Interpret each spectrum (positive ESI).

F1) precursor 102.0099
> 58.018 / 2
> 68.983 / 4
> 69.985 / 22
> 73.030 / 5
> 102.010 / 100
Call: Reads as inorganic or metal-containing ion. This scan alone may not settle the call. tR 14.3 min.

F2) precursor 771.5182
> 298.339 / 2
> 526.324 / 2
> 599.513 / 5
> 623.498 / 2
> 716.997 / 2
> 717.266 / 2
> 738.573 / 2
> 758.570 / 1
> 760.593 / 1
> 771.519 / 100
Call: Best ion formula, uncertain: C42H76O10P+. tR 16.0 min.

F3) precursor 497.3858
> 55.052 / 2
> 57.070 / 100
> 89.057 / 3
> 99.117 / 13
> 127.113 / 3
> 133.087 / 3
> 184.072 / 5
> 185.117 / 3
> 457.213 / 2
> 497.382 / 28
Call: [M+H-H2O]+ of C29H54O7; a weak lead is CCCCC(CC)C(=O)OCC(CO)(COC(=O)C(CC)CCCC)COC(=O)C(CC)CCCC or something close to it. tR 15.7 min.
Peak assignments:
57.070: C4H9+
99.117: C7H15+
497.382: C29H53O6+ precursor
Chance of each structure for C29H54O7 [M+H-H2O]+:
CCCCC(CC)C(=O)OCC(CO)(COC(=O)C(CC)CCCC)COC(=O)C(CC)CCCC, p=0.30
CCCC(CCC)C(=O)OCC(CO)(COC(=O)C(CCC)CCC)COC(=O)C(CCC)CCC (in silico), p=0.05
none of these, p=0.65

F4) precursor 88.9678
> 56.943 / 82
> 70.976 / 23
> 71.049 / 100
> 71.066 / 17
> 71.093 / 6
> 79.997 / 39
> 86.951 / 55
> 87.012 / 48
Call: Reads as inorganic or metal-containing ion. This scan alone may not settle the call. tR 14.3 min.

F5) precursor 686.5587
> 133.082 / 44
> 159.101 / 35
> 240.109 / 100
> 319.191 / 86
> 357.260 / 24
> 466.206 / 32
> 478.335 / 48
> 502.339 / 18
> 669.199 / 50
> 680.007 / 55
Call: Composition C39H76NO8+; not identified further. This scan alone may not settle the call. tR 16.1 min.
Peak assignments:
159.101: C8H15O3+
240.109: C8H18NO7+
319.191: C19H27O4+
357.260: C27H33+
478.335: C24H48NO8+
502.339: C26H48NO8+

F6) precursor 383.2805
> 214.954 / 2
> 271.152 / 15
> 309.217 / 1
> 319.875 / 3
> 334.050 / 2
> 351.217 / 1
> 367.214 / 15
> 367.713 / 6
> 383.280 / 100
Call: Composition C22H39O5+; not identified further. This scan alone may not settle the call. tR 16.5 min.

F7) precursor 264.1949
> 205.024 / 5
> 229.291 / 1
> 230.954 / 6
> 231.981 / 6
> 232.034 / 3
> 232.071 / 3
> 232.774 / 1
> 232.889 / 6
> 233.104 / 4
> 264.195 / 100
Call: Composition C14H27NNaO2+; not identified further. Another ion of the same compound would help confirm this. tR 14.1 min.

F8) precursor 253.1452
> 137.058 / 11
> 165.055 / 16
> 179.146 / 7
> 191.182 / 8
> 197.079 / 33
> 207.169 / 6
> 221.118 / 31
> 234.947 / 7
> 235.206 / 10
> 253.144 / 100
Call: Composition C14H21O4+; not identified further. This scan alone may not settle the call. tR 15.1 min.

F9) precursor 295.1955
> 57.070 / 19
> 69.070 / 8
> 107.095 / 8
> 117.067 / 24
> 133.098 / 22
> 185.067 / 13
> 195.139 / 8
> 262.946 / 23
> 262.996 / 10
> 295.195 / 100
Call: Unknown. tR 17.3 min.

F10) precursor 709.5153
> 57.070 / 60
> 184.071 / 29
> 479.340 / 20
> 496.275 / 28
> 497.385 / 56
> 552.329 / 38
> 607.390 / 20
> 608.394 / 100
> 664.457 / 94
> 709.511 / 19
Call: Mass differences fit C2H7N to 664.457. tR 16.6 min.

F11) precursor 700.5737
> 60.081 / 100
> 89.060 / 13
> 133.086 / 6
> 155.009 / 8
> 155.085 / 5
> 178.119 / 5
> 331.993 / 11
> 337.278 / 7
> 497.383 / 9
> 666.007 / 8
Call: Best ion formula, uncertain: C40H78NO8+. tR 16.1 min.
Peak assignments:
155.085: C12H11+
497.383: C29H53O6+

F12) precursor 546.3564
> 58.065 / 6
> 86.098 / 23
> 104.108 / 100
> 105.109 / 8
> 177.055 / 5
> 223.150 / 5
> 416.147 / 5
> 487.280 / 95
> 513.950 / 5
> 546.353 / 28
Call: Tentatively the lipid LPC 18:0 (C26H54NO7P, [M+Na]+). tR 17.0 min.
Peak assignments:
58.065: C3H8N+
86.098: C5H12N+
104.108: C5H14NO+
177.055: C10H9O3+
223.150: C17H19+
487.280: C23H45NaO7P+ loss of C3H9N
546.353: C26H54NNaO7P+ precursor

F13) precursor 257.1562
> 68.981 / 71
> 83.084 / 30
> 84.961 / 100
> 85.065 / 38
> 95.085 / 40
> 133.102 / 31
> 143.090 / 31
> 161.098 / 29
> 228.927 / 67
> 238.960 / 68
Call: Unassigned. tR 14.2 min.

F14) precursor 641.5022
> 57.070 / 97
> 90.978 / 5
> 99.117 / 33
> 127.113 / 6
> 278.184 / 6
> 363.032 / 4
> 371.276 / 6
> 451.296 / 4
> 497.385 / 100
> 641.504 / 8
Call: [M+H]+ of C37H68O8; a weak lead is CCCCC(CC)C(=O)OCC(COC(=O)C(CC)CCCC)(COC(=O)C(CC)CCCC)COC(=O)C(CC)CCCC or something close to it. Class: Carboxylic acids and derivatives. tR 16.0 min.
Peak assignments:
57.070: C4H9+
99.117: C7H15+
127.113: C8H15O+
371.276: C21H39O5+
497.385: C29H53O6+
641.504: C37H69O8+ precursor
Chance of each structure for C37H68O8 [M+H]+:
CCCCC(CC)C(=O)OCC(COC(=O)C(CC)CCCC)(COC(=O)C(CC)CCCC)COC(=O)C(CC)CCCC, p=0.31
CCCC(CCC)C(=O)OCC(COC(=O)C(CCC)CCC)(COC(=O)C(CCC)CCC)COC(=O)C(CCC)CCC, p=0.09
[3-octanoyloxy-2,2-bis(octanoyloxymethyl)propyl] octanoate, CCCCCCCC(=O)OCC(COC(=O)CCCCCCC)(COC(=O)CCCCCCC)COC(=O)CCCCCCC, p=0.08
CCCCC(C)(C)C(=O)OCC(COC(=O)C(C)(C)CCCC)(COC(=O)C(C)(C)CCCC)COC(=O)C(C)(C)CCCC, p=0.04
CC(C)C(C(=O)OCC(COC(=O)C(C(C)C)C(C)C)(COC(=O)C(C(C)C)C(C)C)COC(=O)C(C(C)C)C(C)C)C(C)C, p=0.04
none of these, p=0.44

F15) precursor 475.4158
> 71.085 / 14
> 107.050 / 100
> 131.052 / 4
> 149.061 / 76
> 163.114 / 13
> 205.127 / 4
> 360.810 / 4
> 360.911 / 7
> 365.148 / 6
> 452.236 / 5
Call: Formula candidates: C31H55O3+ (44% of fragment height). The first would be C31H54O3 as [M+H]+. If C31H55O3+: main product ions: 149.061 C9H9O2+, 107.050 C7H7O+, 71.085 C5H11+. tR 17.6 min.

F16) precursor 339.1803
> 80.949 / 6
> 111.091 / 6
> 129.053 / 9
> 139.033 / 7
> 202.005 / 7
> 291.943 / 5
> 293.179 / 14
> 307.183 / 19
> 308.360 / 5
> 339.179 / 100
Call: Unassigned. tR 14.1 min.

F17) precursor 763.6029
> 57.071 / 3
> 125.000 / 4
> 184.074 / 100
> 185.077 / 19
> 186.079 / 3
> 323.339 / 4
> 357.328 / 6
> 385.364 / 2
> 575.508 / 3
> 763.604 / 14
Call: Best ion formula, uncertain: C41H84N2O8P+. tR 17.4 min.
Peak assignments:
184.074: C5H15NO4P+
763.604: C41H84N2O8P+ precursor

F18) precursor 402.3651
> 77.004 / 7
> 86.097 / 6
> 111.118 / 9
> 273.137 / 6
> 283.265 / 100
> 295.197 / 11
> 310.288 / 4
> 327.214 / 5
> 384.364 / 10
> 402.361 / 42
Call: No confident match or formula. tR 16.0 min.

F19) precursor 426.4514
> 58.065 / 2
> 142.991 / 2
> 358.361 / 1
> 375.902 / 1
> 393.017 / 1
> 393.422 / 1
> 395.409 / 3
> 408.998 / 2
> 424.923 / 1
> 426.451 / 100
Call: Mass differences fit CH5N to 395.409. tR 16.4 min.

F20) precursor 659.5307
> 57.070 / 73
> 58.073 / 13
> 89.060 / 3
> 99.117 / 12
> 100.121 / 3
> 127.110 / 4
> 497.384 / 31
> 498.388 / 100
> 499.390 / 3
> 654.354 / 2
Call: Best ion formula, uncertain: C37H72NO8+. What was isolated is the M+1 isotope of that ion. tR 16.2 min.

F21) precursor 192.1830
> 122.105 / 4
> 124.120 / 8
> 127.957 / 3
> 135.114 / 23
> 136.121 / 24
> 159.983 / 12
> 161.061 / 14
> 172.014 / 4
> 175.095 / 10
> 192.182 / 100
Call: Best ion formula, uncertain: C14H23+. What was isolated is the M+1 isotope of that ion. tR 14.8 min.

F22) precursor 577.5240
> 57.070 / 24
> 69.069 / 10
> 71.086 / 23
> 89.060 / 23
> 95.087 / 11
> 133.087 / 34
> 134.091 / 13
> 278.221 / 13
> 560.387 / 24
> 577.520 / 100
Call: Best ion formula, uncertain: C37H69O4+. tR 16.6 min.

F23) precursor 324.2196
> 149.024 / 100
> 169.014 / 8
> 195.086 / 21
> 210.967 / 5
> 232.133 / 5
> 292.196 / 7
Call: Best ion formula, uncertain: C18H30NO4+. Class: Benzene and substituted derivatives. This scan alone may not settle the call. tR 15.8 min.
Peak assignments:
149.024: C8H5O3+

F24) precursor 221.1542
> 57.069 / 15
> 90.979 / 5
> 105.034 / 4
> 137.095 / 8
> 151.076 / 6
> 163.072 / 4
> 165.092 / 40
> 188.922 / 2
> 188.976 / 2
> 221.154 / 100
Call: Ion C14H21O2+, likely [M+H]+ of C14H20O2; structure open. tR 14.8 min.
Peak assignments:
57.069: C4H9+
105.034: C7H5O+
151.076: C9H11O2+ loss of C5H10
165.092: C10H13O2+ loss of C4H8
221.154: C14H21O2+ precursor
Chance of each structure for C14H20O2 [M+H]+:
2,6-Di-tert-butyl-1,4-benzoquinone, CC(C)(C)C1=CC(=O)C=C(C(C)(C)C)C1=O, p=0.24
CC(C)(C)C1=CC(=O)C(C(C)(C)C)=CC1=O, p=0.11
none of these, p=0.65

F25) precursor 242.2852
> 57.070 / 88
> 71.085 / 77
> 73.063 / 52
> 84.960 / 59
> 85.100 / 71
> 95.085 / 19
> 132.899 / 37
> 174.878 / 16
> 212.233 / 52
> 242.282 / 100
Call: Formula candidates: C16H36N+ (39% of fragment height). tR 15.9 min.

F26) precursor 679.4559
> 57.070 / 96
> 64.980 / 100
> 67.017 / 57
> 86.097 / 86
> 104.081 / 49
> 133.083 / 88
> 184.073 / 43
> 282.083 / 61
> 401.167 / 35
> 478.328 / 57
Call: Not annotated. tR 15.8 min.

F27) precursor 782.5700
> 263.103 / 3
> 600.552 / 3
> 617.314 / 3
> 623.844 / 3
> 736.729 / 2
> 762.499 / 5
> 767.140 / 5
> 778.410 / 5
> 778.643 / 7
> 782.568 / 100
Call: Best ion formula, uncertain: C42H82NNaO8P+. Another ion of the same compound would help confirm this. tR 14.6 min.

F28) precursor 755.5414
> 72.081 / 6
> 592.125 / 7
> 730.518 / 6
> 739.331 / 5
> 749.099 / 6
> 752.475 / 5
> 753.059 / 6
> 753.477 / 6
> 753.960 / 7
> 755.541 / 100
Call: Unknown. tR 14.7 min.

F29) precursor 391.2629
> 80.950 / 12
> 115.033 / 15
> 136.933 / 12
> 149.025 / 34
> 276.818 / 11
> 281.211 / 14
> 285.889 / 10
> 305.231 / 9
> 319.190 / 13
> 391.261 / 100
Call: Best ion formula, uncertain: C25H36NaO2+. Another ion of the same compound would help confirm this. tR 14.1 min.

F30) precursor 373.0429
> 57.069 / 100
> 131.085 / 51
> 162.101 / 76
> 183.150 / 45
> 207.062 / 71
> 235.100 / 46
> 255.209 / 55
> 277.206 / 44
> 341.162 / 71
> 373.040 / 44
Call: No confident match or formula. tR 14.1 min.

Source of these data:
Sample origin: Mus musculus
Mass spectrometer: 6545 Q-TOF LC/MS
Treatment: ARDS, LPS
Latitude and longitude as deposited: 40.00 N, 83.02 W
Extract: chloroform-methanol-water (1:3:1)
Health: ARDS
Material: bronchoalveolar lavage fluid
Study: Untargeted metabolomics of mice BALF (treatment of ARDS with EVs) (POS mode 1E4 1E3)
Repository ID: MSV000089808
